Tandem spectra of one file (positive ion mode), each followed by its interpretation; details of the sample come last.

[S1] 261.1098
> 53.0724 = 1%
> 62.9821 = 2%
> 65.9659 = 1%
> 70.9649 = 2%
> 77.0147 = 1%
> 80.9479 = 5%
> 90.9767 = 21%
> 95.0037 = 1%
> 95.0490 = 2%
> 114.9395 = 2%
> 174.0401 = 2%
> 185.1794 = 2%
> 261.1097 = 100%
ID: Ion formula C13H18NaO4+; adduct and structure open. Another ion of the same compound would help confirm this. Observed at 3.9 min.

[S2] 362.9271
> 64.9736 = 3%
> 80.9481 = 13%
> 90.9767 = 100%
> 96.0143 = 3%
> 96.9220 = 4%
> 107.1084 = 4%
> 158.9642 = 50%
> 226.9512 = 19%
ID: Likely salt cluster ion: C5H5O10Na6+. Observed at 4.0 min.

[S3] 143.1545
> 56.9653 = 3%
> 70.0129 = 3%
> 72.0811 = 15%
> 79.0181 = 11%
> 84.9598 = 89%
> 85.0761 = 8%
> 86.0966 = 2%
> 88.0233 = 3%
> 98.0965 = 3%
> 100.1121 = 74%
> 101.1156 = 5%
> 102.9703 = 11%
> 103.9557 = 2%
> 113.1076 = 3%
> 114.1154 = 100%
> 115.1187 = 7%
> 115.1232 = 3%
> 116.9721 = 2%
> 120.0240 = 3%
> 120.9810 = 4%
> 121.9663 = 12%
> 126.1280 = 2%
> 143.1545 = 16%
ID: Likely formula C8H18N2 ([M+H]+, ion C8H19N2+). Observed at 3.8 min.

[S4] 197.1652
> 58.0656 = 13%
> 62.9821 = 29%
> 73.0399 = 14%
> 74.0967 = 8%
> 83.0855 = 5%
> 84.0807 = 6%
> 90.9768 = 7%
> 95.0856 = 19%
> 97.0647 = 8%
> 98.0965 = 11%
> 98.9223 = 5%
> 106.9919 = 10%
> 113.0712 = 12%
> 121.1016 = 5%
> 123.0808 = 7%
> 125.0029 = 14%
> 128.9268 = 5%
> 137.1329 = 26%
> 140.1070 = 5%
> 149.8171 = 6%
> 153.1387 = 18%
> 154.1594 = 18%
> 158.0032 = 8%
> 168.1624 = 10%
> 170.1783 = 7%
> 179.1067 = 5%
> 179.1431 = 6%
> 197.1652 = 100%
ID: Losses from the precursor: HNCO to 154.1594. Best ion formula, uncertain: C11H21N2O+. Observed at 3.8 min.
Candidates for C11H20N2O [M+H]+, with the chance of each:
  15% CC(C)=CCCC(C)=CCNC(N)=O (in silico)
  85% something else

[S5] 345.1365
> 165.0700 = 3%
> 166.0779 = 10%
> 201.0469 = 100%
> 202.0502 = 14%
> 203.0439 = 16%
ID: [M+H]+ of C19H21ClN2O2, probably De(carboxymethoxy) cetirizine acetic acid, O=C(O)CN1CCN(C(c2ccccc2)c2ccc(Cl)cc2)CC1. Observed at 3.8 min.
Candidates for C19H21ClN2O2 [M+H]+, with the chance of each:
  77% De(carboxymethoxy) cetirizine acetic acid, O=C(O)CN1CCN(C(c2ccccc2)c2ccc(Cl)cc2)CC1
  23% something else

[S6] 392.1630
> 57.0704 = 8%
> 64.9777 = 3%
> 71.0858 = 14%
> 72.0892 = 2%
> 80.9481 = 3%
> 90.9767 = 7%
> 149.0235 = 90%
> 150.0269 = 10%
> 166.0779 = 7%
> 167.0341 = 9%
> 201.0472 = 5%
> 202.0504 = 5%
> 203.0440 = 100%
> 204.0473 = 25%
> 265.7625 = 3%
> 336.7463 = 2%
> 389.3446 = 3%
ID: Low-mass fragments fit 71.0858 C5H11+, 57.0704 C4H9+. No confident formula. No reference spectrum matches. Observed at 3.8 min.

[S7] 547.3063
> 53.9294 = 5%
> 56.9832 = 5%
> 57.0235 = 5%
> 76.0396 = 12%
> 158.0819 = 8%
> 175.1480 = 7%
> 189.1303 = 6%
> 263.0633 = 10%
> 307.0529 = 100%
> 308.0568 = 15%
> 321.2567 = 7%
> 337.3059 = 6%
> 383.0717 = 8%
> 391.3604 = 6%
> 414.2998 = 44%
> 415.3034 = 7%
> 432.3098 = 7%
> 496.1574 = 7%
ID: Best ion formula, uncertain: C26H47N2O8S+. This scan alone may not settle the call. Some main peaks are unassigned, so the spectrum may be mixed. Observed at 3.9 min.

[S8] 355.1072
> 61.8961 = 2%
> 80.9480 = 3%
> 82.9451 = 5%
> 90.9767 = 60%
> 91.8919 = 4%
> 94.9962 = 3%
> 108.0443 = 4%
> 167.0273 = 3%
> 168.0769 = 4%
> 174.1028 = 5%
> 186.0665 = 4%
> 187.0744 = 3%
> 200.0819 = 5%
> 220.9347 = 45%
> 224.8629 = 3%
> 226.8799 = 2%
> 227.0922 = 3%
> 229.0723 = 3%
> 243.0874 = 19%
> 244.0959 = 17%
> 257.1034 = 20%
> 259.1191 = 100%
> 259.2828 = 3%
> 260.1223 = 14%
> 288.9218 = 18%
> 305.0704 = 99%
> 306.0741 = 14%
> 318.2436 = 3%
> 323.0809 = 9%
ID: Likely formula C14H18N4O5S ([M+H]+, ion C14H19N4O5S+). This scan alone may not settle the call. Observed at 3.8 min.

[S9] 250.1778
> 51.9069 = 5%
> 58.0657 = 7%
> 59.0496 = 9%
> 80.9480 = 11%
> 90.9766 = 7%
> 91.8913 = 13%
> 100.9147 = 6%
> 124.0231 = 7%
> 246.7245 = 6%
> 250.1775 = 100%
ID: Ion formula C13H25NNaO2+; adduct and structure open. Another ion of the same compound would help confirm this. Observed at 4.0 min.

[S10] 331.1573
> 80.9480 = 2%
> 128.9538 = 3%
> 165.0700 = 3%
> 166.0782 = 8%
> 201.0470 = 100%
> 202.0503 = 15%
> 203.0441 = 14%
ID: [M+H]+ of C19H23ClN2O, probably 2-[4-[(4-chlorophenyl)-phenylmethyl]piperazin-1-yl]ethanol, OCCN1CCN(C(c2ccccc2)c2ccc(Cl)cc2)CC1. Observed at 3.7 min.
Candidates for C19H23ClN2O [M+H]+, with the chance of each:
  74% 2-[4-[(4-chlorophenyl)-phenylmethyl]piperazin-1-yl]ethanol, OCCN1CCN(C(c2ccccc2)c2ccc(Cl)cc2)CC1
  26% something else

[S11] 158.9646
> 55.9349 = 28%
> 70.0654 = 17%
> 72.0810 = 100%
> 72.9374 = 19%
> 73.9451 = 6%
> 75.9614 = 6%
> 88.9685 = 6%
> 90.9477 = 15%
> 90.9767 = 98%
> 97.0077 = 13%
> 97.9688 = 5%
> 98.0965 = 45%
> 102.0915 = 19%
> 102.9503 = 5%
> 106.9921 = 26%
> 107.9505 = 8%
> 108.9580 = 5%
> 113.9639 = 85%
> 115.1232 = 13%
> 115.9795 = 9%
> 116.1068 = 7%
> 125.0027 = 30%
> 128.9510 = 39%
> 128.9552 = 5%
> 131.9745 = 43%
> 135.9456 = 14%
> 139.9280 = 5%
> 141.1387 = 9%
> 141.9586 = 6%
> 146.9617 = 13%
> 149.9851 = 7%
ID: Reads as inorganic or metal-containing ion. This scan alone may not settle the call. Observed at 4.0 min.

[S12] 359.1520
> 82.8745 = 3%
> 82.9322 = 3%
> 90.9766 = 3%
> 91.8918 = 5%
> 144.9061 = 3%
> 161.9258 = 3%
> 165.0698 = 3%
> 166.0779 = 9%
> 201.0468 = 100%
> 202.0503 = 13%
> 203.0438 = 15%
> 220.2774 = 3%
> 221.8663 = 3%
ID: Ranked ion formulas (unconfirmed): C20H24ClN2O2+ (50% of fragment height). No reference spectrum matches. Observed at 3.8 min.

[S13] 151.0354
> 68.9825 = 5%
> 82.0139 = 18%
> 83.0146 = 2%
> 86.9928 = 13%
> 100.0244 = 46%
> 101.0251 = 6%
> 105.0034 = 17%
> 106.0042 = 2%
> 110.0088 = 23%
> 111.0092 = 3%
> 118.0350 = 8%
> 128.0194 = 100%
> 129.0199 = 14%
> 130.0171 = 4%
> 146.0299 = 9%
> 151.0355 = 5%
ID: Likely magnesium adduct ion: MgC5H7N2O2+. Observed at 3.9 min.

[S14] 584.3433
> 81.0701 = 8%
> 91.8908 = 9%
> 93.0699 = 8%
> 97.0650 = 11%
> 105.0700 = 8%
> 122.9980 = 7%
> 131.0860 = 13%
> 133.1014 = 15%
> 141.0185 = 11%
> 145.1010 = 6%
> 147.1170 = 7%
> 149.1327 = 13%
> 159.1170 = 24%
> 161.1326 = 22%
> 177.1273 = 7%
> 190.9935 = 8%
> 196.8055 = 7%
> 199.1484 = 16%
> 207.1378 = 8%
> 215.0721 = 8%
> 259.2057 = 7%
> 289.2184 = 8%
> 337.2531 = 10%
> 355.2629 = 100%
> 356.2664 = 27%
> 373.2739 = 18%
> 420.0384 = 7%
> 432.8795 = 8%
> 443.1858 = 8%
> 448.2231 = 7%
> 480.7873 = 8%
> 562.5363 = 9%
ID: Likely formula C30H46O10 ([M+NH4]+, ion C30H50NO10+). Class: Steroids and steroid derivatives. Observed at 3.9 min.

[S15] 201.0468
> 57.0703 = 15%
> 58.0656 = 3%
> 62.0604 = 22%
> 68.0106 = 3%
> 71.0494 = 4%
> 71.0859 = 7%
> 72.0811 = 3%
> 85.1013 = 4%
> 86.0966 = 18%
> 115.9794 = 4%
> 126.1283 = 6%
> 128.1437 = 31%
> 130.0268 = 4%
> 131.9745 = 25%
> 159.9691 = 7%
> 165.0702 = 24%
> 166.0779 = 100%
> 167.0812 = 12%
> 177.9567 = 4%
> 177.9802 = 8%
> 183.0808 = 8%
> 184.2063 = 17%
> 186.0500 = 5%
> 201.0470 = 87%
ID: Losses from the precursor: HCl to 165.0702. Low-mass fragments fit 165.0702 C13H9+, 62.0604 C2H8NO+. No confident formula. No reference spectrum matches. Observed at 3.7 min.

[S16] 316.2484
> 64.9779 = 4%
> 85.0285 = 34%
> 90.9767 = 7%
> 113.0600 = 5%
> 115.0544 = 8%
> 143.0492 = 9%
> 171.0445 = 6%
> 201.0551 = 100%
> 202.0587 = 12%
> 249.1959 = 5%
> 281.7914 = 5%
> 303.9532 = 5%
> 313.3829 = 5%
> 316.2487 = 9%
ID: Fragment formulas: 115.0544 C9H7+, 85.0285 C4H5O2+. Ion formula C17H34NO4+; adduct and structure open. Some main peaks are unassigned, so the spectrum may be mixed. Observed at 4.1 min.

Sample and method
Sample origin: Homo sapiens
MS platform: Q Exactive
Study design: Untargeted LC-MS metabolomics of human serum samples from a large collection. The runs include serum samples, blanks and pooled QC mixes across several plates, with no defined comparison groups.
Sample: material: serum
Title: U19 T1000 Serum Untargeted Metabolomics
